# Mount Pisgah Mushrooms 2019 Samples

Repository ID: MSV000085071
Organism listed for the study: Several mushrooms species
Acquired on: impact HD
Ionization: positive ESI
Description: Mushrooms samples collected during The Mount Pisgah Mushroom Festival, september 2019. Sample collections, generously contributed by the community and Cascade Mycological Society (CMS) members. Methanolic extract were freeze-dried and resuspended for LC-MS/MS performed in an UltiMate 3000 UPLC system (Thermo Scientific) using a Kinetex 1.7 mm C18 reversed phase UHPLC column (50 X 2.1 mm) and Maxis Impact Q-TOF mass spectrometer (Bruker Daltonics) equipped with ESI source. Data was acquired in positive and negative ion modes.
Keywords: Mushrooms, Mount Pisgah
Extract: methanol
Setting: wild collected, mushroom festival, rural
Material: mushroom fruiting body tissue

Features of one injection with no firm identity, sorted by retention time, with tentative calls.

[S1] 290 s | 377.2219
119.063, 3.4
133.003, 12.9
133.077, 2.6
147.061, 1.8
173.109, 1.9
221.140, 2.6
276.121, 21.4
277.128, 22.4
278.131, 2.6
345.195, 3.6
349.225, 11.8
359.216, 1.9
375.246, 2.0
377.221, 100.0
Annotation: Neutral losses: CO to 349.225, CH4O to 345.195.

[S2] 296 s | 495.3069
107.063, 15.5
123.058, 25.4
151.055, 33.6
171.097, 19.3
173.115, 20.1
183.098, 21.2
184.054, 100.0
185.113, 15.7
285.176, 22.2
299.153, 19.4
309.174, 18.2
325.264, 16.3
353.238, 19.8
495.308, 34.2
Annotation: No annotation.

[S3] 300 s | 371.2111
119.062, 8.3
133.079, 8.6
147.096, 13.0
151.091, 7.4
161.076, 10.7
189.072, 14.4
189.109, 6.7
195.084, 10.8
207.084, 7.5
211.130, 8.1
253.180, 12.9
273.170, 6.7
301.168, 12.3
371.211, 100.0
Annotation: No annotation.

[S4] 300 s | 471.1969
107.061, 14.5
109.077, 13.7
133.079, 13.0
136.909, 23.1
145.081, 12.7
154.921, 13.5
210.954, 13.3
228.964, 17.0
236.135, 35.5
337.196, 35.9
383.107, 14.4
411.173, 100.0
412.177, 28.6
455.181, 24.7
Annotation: Neutral losses: C2H4O2 to 411.173. Low-mass fragments fit 109.077 C6H9N2+.

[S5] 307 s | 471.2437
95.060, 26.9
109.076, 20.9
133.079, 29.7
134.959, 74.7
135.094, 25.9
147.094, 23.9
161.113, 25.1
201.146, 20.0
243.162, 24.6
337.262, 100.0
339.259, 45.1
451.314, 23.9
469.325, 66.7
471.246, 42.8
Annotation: Low-mass fragments fit 109.076 C6H9N2+, 95.060 C5H7N2+.

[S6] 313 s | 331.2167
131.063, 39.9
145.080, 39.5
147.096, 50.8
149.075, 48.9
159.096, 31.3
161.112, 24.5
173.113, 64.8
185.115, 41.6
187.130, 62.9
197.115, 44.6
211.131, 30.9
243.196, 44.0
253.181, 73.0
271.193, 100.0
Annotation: No confident match or formula.

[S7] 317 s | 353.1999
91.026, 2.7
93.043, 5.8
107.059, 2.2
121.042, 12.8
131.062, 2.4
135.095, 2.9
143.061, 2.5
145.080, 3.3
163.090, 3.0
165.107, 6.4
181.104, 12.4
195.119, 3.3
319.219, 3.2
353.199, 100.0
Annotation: No confident match or formula.

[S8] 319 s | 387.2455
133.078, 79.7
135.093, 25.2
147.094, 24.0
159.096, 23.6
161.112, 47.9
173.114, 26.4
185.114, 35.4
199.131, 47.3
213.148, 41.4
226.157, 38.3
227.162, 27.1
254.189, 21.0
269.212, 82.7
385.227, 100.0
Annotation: Unassigned.

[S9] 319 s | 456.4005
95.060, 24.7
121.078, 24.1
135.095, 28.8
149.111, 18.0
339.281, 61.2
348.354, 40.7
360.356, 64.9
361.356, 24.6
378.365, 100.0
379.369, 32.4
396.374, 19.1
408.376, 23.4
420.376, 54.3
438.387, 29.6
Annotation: Neutral losses: H2O to 438.387. Low-mass fragments fit 95.060 C5H7N2+.

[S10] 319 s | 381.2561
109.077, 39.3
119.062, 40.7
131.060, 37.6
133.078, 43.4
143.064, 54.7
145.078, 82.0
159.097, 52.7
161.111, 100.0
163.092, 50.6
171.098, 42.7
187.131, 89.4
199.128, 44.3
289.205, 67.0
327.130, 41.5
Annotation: Low-mass fragments fit 131.060 C8H7N2+, 109.077 C6H9N2+.

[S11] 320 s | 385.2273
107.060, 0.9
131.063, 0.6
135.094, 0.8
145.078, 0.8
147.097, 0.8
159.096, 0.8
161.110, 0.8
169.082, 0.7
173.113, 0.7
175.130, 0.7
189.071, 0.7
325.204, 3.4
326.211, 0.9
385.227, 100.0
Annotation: Neutral losses: C2H4O2 to 325.204. Low-mass fragments fit 107.060 C6H7N2+.

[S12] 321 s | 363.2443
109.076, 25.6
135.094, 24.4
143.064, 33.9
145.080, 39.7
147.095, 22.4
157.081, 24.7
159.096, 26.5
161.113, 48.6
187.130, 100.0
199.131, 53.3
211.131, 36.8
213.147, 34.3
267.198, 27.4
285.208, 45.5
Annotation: Low-mass fragments fit 109.076 C6H9N2+.

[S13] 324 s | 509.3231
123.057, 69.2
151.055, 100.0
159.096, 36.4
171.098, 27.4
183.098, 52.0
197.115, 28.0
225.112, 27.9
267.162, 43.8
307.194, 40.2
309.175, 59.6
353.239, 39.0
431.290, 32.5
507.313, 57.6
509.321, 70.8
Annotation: Unknown.

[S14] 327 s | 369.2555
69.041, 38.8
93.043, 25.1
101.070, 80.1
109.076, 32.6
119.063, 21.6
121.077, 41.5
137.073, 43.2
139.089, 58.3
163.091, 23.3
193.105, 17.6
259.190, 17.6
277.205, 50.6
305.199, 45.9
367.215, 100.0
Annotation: Low-mass fragments fit 109.076 C6H9N2+, 101.070 C4H9N2O+.

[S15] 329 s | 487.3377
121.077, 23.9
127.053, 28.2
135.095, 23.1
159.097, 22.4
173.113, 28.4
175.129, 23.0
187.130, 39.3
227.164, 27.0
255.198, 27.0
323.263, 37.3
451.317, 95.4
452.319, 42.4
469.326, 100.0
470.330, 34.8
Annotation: Neutral losses: H2O to 469.326, 2 H2O to 451.317.

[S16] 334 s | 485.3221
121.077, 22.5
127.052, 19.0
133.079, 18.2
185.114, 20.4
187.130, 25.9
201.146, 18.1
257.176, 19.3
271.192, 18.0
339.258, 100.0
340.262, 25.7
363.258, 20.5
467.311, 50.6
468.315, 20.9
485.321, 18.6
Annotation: Neutral losses: H2O to 467.311.

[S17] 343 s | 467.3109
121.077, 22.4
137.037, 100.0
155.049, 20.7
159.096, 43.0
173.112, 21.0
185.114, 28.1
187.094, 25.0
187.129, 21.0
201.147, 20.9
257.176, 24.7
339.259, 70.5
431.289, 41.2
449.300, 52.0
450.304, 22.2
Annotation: Neutral losses: H2O to 449.300, 2 H2O to 431.289.

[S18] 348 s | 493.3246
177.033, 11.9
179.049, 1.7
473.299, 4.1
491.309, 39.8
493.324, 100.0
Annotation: Formula candidates: C22H45N4O8+ 0.12.

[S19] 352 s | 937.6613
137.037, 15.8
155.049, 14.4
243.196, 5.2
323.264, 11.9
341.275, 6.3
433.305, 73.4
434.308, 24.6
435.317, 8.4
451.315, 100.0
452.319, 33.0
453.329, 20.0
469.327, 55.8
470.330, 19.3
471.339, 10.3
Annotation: Best ion formula, uncertain: C60H89O8+. This ion alone may not settle the call. Some main peaks are unassigned, so the spectrum may be mixed.

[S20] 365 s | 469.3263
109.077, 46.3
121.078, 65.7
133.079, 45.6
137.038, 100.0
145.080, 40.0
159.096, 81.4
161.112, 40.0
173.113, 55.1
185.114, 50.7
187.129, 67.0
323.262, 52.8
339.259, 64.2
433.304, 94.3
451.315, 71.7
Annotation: Neutral losses: H2O to 451.315, 2 H2O to 433.304. Low-mass fragments fit 109.077 C6H9N2+.

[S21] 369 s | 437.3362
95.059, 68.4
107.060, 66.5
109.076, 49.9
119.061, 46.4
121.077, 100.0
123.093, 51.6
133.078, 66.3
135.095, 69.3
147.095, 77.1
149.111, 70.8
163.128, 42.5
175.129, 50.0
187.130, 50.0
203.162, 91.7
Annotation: Low-mass fragments fit 109.076 C6H9N2+, 107.060 C6H7N2+.

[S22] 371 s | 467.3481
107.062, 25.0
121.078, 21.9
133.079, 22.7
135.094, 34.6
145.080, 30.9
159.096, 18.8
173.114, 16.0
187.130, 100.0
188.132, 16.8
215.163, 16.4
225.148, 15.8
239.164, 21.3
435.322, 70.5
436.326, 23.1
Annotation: Neutral losses: CH4O to 435.322.

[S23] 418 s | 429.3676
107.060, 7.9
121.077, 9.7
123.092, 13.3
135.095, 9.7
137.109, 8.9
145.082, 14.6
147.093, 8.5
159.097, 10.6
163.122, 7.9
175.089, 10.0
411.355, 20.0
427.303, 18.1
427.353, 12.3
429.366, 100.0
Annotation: Neutral losses: H2O to 411.355. Low-mass fragments fit 163.122 C10H15N2+, 123.092 C7H11N2+, 107.060 C6H7N2+.

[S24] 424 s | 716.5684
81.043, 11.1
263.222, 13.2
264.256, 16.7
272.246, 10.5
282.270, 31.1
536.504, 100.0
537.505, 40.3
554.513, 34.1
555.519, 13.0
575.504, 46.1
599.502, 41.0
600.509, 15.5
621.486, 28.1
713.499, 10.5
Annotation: Likely formula C40H77NO9 ([M+H]+, ion C40H78NO9+). Likely class: Sphingolipids. (p = 0.84).
Assigned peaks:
  263.222 C14H31O4+
  536.504 C34H66NO3+
  554.513 C34H68NO4+
  575.504 C37H67O4+
  599.502 C39H67O4+
  600.509 C39H68O4+•

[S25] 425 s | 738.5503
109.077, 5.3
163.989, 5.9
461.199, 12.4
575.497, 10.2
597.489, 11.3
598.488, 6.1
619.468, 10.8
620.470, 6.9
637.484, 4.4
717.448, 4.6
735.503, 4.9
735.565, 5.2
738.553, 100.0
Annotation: The ion is C40H77NNaO9+. This ion alone may not settle the call.

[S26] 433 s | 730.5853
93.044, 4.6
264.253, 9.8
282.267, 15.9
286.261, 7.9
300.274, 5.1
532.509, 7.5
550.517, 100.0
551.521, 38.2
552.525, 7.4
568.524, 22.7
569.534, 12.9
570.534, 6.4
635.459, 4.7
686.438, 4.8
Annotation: Likely formula C41H79NO9 ([M+H]+, ion C41H80NO9+). (p = 0.88).
Assigned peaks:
  532.509 C35H66NO2+
  550.517 C35H68NO3+
  568.524 C39H68O2+•

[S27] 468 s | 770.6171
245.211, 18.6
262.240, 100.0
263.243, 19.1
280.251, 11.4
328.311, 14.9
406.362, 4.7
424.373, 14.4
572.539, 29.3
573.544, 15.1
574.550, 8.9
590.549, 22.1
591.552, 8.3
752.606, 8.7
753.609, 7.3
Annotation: Best ion formula, uncertain: C44H84NO9+.

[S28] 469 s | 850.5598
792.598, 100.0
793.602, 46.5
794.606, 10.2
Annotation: Best ion formula, uncertain: C45H82NNaO10P+. This ion alone may not settle the call. Some main peaks are unassigned, so the spectrum may be mixed.

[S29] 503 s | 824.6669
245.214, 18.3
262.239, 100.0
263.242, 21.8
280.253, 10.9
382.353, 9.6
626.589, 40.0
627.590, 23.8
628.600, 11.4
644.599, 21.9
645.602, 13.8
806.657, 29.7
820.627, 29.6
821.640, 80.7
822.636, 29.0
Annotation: Neutral losses: H2O to 806.657, C6H12O6 to 644.599.

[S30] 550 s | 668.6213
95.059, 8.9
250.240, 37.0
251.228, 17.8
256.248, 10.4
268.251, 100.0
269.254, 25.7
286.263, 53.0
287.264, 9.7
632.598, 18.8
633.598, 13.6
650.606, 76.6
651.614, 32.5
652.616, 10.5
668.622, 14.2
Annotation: Best ion formula, uncertain: C41H82NO5+. Some main peaks are unassigned, so the spectrum may be mixed.

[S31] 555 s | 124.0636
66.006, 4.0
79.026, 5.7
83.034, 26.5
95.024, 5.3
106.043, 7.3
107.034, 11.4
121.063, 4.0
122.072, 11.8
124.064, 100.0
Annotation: Low-mass fragments fit 95.024 C4H3N2O+.
